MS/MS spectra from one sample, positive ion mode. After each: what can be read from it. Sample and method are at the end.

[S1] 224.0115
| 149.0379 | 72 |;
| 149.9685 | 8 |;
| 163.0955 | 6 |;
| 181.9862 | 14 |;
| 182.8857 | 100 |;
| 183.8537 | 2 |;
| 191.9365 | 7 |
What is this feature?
Reads as inorganic or metal-containing ion. This scan alone may not settle the call. Confidence 0.77. RT = 17.8 min

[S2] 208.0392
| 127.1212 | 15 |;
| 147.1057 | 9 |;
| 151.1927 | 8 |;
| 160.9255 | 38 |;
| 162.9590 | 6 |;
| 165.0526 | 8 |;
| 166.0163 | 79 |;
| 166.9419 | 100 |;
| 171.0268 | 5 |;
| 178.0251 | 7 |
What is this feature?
Reads as inorganic or metal-containing ion. This scan alone may not settle the call. Confidence 0.78. RT = 18.0 min

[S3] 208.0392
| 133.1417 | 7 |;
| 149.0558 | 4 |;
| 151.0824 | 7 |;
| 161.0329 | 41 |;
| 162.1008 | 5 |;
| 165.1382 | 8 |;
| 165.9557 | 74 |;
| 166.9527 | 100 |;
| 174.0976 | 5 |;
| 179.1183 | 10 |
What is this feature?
Reads as inorganic or metal-containing ion. This scan alone may not settle the call. Confidence 0.78. RT = 17.5 min

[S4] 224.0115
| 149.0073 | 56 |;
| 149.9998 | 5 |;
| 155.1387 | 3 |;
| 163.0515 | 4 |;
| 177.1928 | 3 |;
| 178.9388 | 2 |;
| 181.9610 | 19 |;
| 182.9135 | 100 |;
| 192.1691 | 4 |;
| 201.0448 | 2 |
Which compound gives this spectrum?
Reads as inorganic or metal-containing ion. This scan alone may not settle the call. Confidence 0.78. RT = 17.9 min

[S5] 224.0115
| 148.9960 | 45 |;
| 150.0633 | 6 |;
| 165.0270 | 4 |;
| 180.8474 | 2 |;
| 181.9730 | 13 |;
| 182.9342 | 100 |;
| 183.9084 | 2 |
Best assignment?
Reads as inorganic or metal-containing ion. This scan alone may not settle the call. Confidence 0.78. RT = 18.0 min

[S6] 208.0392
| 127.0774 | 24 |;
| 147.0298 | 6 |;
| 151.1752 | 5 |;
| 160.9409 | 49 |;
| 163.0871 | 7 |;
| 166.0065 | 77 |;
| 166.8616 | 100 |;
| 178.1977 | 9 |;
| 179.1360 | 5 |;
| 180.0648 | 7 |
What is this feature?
Reads as inorganic or metal-containing ion. This scan alone may not settle the call. Confidence 0.78. RT = 17.5 min

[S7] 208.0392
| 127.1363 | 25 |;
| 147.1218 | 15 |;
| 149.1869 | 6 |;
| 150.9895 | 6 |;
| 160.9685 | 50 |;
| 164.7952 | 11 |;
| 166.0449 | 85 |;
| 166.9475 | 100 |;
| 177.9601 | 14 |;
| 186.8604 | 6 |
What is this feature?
Reads as inorganic or metal-containing ion. This scan alone may not settle the call. Confidence 0.74. RT = 17.6 min

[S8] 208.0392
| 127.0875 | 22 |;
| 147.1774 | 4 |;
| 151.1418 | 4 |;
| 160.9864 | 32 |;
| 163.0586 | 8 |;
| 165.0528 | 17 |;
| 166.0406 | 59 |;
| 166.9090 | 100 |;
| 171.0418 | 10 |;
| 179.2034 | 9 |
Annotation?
Reads as inorganic or metal-containing ion. This scan alone may not settle the call. Confidence 0.78. RT = 17.8 min

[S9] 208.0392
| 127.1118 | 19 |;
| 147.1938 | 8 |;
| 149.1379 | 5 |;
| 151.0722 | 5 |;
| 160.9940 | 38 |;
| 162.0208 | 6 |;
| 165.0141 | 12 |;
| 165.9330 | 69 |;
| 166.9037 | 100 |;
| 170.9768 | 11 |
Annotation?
Reads as inorganic or metal-containing ion. This scan alone may not settle the call. Confidence 0.76. RT = 17.9 min

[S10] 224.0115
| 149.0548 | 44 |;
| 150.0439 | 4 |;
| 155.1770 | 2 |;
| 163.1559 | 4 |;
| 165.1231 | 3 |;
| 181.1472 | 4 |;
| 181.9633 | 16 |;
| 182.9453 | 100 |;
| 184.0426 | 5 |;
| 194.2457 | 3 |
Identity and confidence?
Reads as inorganic or metal-containing ion. This scan alone may not settle the call. Confidence 0.78. RT = 17.9 min

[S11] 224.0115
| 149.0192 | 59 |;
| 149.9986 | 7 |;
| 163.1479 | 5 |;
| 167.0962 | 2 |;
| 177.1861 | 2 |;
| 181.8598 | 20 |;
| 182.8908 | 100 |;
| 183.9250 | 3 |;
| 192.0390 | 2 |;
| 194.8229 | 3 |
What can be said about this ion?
Reads as inorganic or metal-containing ion. This scan alone may not settle the call. Confidence 0.77. RT = 17.9 min

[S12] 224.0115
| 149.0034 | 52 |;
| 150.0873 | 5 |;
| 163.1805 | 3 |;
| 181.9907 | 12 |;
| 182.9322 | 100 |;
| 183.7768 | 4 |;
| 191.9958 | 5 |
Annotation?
Reads as inorganic or metal-containing ion. This scan alone may not settle the call. Confidence 0.77. RT = 17.9 min

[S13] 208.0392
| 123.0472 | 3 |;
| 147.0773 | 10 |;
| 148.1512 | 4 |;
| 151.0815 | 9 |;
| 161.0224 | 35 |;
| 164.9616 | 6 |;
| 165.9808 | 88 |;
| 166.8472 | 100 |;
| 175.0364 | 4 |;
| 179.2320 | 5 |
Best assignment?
Reads as inorganic or metal-containing ion. This scan alone may not settle the call. Confidence 0.69. RT = 17.6 min

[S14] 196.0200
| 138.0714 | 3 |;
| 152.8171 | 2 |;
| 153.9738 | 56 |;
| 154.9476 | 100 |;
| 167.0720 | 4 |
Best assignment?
Reads as inorganic or metal-containing ion. Confidence 0.65. RT = 17.7 min

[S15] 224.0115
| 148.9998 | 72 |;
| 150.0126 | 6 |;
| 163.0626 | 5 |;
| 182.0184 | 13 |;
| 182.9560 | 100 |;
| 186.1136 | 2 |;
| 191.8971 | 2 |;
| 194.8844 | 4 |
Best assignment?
Reads as inorganic or metal-containing ion. This scan alone may not settle the call. Confidence 0.78. RT = 17.8 min

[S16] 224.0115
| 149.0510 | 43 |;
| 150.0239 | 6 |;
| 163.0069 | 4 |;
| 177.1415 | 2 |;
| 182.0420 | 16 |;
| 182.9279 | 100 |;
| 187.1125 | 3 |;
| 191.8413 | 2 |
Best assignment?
Reads as inorganic or metal-containing ion. This scan alone may not settle the call. Confidence 0.77. RT = 17.9 min

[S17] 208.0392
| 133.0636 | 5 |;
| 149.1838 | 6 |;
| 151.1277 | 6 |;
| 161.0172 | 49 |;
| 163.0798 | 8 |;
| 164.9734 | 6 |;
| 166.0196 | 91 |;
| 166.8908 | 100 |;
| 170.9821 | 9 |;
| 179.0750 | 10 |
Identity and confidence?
Reads as inorganic or metal-containing ion. This scan alone may not settle the call. Confidence 0.78. RT = 17.9 min

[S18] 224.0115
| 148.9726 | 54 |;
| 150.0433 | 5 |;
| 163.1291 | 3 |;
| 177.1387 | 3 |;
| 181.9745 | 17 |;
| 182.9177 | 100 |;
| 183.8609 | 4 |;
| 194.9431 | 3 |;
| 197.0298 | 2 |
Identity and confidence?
Reads as inorganic or metal-containing ion. Confidence 0.65. RT = 17.8 min

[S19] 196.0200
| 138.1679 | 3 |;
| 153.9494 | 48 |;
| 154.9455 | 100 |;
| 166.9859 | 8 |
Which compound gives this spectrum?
Reads as inorganic or metal-containing ion. This scan alone may not settle the call. Confidence 0.78. RT = 17.7 min

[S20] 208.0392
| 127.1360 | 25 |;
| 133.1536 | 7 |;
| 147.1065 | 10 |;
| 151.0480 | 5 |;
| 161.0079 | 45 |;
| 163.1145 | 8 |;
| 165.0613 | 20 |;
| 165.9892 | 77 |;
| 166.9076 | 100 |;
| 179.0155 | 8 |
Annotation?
Reads as inorganic or metal-containing ion. This scan alone may not settle the call. Confidence 0.78. RT = 17.8 min

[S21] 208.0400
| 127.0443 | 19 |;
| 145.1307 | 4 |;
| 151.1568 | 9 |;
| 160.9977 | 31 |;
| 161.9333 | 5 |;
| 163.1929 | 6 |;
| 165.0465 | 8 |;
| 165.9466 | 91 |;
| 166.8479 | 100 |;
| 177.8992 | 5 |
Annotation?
Reads as inorganic or metal-containing ion. This scan alone may not settle the call. Confidence 0.76. RT = 17.7 min

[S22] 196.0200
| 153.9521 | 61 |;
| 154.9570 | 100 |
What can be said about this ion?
Reads as inorganic or metal-containing ion. Confidence 0.65. RT = 17.7 min

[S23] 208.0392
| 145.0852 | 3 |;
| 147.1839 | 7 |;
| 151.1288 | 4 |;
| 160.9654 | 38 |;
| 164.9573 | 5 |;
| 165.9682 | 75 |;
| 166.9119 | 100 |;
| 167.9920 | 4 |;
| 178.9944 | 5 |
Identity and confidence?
Reads as inorganic or metal-containing ion. Confidence 0.80. RT = 17.8 min

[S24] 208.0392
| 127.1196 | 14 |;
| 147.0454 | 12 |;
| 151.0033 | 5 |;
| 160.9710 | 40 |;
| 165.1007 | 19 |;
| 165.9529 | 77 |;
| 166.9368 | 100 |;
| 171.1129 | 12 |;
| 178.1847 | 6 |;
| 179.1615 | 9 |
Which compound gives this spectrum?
Reads as inorganic or metal-containing ion. This scan alone may not settle the call. Confidence 0.75. RT = 17.9 min

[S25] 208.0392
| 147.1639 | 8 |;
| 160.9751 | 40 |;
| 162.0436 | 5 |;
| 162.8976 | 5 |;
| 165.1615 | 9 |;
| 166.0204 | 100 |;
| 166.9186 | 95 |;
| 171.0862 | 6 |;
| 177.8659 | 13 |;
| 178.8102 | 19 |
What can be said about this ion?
Reads as inorganic or metal-containing ion. This scan alone may not settle the call. Confidence 0.78. RT = 17.6 min

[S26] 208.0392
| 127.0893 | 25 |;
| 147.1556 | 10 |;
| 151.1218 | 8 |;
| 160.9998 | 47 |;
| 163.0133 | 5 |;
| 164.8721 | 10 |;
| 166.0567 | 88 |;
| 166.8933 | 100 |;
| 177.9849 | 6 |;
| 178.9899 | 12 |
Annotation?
Reads as inorganic or metal-containing ion. This scan alone may not settle the call. Confidence 0.77. RT = 17.8 min

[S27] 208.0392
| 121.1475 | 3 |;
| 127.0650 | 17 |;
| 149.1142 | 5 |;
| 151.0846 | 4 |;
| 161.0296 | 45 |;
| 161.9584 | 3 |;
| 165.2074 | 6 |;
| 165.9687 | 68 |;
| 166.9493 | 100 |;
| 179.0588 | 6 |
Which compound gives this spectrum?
Reads as inorganic or metal-containing ion. This scan alone may not settle the call. Confidence 0.78. RT = 17.5 min

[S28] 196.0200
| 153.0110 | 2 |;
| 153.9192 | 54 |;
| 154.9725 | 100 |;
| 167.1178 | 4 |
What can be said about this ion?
Reads as inorganic or metal-containing ion. Confidence 0.65. RT = 17.7 min

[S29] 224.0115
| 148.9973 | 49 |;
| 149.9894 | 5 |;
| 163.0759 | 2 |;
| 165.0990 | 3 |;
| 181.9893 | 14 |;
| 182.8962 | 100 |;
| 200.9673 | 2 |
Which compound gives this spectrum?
Reads as inorganic or metal-containing ion. This scan alone may not settle the call. Confidence 0.78. RT = 18.0 min

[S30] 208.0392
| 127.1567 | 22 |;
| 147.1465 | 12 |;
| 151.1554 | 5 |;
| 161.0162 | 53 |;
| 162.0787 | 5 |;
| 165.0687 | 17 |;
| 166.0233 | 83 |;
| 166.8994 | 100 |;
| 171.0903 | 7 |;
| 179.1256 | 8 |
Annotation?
Reads as inorganic or metal-containing ion. This scan alone may not settle the call. Confidence 0.71. RT = 17.8 min

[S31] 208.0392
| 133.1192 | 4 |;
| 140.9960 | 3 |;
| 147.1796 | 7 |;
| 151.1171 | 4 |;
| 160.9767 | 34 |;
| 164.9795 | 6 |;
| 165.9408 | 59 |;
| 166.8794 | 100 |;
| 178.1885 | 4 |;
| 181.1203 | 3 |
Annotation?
Reads as inorganic or metal-containing ion. This scan alone may not settle the call. Confidence 0.76. RT = 17.8 min

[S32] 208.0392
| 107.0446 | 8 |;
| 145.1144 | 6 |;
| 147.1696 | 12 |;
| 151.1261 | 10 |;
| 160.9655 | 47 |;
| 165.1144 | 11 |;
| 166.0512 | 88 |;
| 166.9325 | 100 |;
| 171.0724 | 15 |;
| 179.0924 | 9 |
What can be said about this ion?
Reads as inorganic or metal-containing ion. This scan alone may not settle the call. Confidence 0.77. RT = 17.9 min

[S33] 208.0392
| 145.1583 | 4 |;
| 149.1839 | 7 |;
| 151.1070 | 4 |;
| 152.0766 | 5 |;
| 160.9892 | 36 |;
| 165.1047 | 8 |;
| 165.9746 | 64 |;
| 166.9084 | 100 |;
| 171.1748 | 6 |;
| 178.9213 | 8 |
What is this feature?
Reads as inorganic or metal-containing ion. This scan alone may not settle the call. Confidence 0.72. RT = 17.3 min

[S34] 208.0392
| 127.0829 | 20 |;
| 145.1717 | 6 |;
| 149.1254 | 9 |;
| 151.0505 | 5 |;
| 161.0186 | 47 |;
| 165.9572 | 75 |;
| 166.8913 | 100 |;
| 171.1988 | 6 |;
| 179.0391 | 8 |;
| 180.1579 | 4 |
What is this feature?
Reads as inorganic or metal-containing ion. This scan alone may not settle the call. Confidence 0.67. RT = 17.3 min

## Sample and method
Organism: Thalassiosira pseudonana
Acquired on: Thermo Scientific LTQ FT Ultra
Preparation in this study: Extracts reconstituted in 90:10 water:acetonitrile; reverse-phase Synergi Fusion-RP column; LTQ FT Ultra, ESI positive, m/z 100-1000.
Extract: 90:10 water:acetonitrile
Method: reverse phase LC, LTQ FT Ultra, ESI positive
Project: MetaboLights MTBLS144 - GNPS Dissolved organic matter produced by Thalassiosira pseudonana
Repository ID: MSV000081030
